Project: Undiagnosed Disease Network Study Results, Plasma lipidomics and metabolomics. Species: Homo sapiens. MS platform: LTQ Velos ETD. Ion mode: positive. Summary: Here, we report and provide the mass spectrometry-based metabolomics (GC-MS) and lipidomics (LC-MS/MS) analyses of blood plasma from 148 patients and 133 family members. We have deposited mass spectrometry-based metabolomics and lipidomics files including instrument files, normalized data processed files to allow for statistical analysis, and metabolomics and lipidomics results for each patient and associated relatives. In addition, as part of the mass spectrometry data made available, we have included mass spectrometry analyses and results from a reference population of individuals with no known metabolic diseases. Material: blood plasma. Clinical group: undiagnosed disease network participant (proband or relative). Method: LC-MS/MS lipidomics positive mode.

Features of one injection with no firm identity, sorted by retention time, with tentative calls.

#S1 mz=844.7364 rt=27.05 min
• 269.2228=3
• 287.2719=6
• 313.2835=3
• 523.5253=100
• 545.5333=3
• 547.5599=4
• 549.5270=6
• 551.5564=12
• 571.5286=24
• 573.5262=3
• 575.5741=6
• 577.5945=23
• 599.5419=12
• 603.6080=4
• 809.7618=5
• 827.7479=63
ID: Likely formula C53H94O6 ([M+NH4]+, ion C53H98NO6+). Likely class: Glycerolipids. A better scan would help confirm this.

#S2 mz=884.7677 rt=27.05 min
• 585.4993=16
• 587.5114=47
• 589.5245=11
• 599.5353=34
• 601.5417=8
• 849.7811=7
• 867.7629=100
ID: Best ion formula, uncertain: C56H102NO6+.

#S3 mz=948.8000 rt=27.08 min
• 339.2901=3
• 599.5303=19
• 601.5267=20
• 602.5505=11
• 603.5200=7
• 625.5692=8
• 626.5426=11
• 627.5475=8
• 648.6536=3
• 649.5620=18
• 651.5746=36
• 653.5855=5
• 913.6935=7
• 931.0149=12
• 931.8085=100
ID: Main product ions: 653.5855 C44H77O3+, 627.5475 C45H71O+, 625.5692 C46H73+, 602.5505 C39H72NO3+. Ion formula C61H106NO6+; adduct and structure open.

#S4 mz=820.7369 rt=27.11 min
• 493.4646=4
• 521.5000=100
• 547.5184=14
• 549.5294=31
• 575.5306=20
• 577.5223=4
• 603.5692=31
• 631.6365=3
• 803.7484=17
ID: Ion formula C51H98NO6+; adduct and structure open. A better scan would help confirm this.

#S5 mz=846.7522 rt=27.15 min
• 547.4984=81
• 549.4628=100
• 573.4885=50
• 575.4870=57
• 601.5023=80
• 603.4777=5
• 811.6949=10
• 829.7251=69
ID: Neutral losses: NH3 to 829.7251. Best ion formula, uncertain: C53H100NO6+. A better scan would help confirm this.

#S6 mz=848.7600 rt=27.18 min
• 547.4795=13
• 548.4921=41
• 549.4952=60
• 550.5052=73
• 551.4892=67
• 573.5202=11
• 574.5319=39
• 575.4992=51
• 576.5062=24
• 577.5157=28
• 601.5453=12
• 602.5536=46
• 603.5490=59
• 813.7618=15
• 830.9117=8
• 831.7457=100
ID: Best ion formula, uncertain: C53H100NO6+. The selected precursor is its M+2 isotope peak.

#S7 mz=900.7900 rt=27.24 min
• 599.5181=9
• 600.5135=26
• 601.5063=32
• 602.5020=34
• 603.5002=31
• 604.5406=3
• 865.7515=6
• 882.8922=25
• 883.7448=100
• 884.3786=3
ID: Best ion formula, uncertain: C57H104NO6+. The selected precursor is its M+2 isotope peak.

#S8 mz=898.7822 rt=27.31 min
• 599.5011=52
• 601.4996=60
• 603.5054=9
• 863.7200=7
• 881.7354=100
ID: Ion formula C57H104NO6+; adduct and structure open. Some main peaks are unassigned, so the spectrum may be mixed.

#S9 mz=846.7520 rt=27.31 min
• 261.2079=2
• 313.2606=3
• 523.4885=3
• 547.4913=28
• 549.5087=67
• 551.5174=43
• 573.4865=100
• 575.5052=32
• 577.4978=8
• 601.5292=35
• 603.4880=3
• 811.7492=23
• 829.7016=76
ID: Fragments: 575.5052 C37H67O4+, 573.4865 C37H65O4+, 547.4913 C32H67O6+. Best ion formula, uncertain: C53H100NO6+.

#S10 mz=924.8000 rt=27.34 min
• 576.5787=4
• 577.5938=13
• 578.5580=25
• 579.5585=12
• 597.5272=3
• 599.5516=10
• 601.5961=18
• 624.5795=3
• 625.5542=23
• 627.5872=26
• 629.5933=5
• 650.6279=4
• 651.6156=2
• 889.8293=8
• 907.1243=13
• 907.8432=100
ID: Peaks explained: 625.5542 C42H73O3+, 577.5938 C39H77O2+. Best ion formula, uncertain: C59H106NO6+.

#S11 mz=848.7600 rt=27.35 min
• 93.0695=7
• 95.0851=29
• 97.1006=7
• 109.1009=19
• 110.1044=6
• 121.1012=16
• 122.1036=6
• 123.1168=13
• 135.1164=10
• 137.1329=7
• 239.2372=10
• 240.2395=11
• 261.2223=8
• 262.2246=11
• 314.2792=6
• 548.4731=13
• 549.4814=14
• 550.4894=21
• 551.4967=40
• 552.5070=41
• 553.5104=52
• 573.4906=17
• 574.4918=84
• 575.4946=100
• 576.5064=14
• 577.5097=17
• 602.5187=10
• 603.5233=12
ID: Ion formula C53H100NO6+; adduct and structure open. The selected precursor is its M+2 isotope peak.

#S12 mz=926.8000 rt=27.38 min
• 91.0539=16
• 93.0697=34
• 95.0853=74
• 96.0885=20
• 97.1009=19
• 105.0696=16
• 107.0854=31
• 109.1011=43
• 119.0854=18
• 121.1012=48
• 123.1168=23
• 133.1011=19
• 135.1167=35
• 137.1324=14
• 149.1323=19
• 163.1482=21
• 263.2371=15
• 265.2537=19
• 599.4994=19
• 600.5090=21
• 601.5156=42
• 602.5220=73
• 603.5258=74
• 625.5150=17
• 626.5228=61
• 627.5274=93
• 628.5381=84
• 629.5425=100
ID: Low-mass fragments fit 163.1482 C12H19+, 135.1167 C10H15+, 123.1168 C9H15+, 121.1012 C9H13+, 109.1011 C8H13+, 107.0854 C8H11+, 95.0853 C7H11+, 93.0697 C7H9+. Formula: undetermined. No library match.

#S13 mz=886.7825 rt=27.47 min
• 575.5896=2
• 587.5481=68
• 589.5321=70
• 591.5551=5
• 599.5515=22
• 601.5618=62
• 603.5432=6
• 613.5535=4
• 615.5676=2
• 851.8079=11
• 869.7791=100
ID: Best ion formula, uncertain: C56H104NO6+.

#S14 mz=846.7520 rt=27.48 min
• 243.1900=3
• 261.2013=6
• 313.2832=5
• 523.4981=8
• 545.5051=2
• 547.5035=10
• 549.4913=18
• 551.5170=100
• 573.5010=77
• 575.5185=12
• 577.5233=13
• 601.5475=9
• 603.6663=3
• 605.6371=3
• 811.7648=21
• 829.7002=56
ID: Best ion formula, uncertain: C53H100NO6+.

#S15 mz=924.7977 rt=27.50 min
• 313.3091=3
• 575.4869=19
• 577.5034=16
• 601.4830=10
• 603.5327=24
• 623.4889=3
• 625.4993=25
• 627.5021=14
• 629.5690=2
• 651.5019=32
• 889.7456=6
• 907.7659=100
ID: Main product ions: 603.5327 C39H71O4+, 601.4830 C38H65O5+. Ion formula C59H106NO6+; adduct and structure open.
